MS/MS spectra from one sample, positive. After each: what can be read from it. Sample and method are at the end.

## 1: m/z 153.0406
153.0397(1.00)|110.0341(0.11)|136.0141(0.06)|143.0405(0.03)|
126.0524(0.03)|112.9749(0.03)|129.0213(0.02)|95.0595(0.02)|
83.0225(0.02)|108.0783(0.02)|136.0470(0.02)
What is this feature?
Likely formula C5H4N4O2 ([M+H]+, ion C5H5N4O2+). Observed at 0.5 min.

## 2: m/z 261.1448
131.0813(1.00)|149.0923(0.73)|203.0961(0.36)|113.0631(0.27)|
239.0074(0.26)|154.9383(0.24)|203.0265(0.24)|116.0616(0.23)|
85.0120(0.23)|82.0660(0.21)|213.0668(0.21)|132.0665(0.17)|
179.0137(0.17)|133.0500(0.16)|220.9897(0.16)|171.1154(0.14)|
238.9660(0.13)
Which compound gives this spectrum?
Likely formula C11H20N2O5 ([M+H]+, ion C11H21N2O5+). Observed at 0.8 min.

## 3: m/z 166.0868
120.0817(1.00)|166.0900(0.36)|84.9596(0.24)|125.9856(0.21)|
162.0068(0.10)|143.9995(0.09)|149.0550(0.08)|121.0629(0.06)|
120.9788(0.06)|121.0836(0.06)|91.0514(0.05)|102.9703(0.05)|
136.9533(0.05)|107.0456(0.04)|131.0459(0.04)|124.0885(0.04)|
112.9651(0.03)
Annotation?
Ion formula C9H12NO2+; adduct and structure open. A better scan would help confirm this. Observed at 0.8 min.

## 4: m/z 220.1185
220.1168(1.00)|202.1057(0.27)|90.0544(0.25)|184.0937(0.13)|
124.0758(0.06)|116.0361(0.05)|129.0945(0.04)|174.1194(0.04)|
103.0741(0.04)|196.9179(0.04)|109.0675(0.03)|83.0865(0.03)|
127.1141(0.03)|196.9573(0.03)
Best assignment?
Ion formula C9H18NO5+; adduct and structure open. A better scan would help confirm this. Observed at 1.5 min.

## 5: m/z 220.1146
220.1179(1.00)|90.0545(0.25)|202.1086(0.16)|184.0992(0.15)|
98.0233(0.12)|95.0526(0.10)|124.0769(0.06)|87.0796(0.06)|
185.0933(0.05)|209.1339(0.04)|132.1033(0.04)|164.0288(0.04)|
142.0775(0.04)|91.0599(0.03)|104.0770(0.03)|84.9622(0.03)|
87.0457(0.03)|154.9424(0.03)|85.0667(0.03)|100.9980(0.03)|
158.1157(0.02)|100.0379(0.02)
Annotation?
Unassigned. Observed at 1.6 min.

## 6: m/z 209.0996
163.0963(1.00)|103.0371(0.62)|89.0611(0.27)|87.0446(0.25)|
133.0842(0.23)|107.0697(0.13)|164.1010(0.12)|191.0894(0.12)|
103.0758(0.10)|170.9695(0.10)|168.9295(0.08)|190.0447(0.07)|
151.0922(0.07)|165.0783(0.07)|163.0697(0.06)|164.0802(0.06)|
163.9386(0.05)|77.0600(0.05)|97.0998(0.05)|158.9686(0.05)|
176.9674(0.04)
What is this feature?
Neutral losses: H2O to 191.0894. By mass alone: 107.0697 C4H11O3+. Observed at 1.8 min.

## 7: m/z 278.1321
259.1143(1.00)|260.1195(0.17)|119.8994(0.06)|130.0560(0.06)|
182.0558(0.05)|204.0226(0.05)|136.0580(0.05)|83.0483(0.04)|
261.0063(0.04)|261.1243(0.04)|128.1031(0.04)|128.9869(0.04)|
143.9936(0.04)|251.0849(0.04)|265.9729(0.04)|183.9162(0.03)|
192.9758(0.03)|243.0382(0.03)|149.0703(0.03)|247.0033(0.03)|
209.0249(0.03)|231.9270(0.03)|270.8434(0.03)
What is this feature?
[M+H-H2O]+ of C14H21N3O2S; a weak lead is sumatriptan, CNS(=O)(=O)Cc1ccc2[nH]cc(CCN(C)C)c2c1 or something close to it. This ion alone may not settle the call. Observed at 2.1 min.
Assigned peaks: m/z 259.1143 C14H17N3S+•; m/z 83.0483 C5H7O+

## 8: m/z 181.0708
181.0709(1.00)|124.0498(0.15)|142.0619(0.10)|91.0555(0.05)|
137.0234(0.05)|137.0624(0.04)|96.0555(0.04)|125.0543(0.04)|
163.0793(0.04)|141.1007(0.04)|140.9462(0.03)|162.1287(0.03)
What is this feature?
By mass alone: 124.0498 C5H6N3O+, 96.0555 C4H6N3+. Observed at 2.2 min.

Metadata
Sample origin: Homo sapiens
Acquired on: maXis impact HD
Sample: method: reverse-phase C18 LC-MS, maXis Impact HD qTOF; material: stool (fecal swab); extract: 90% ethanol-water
Study: American Gut Phase 1 - Metabolomics
Repository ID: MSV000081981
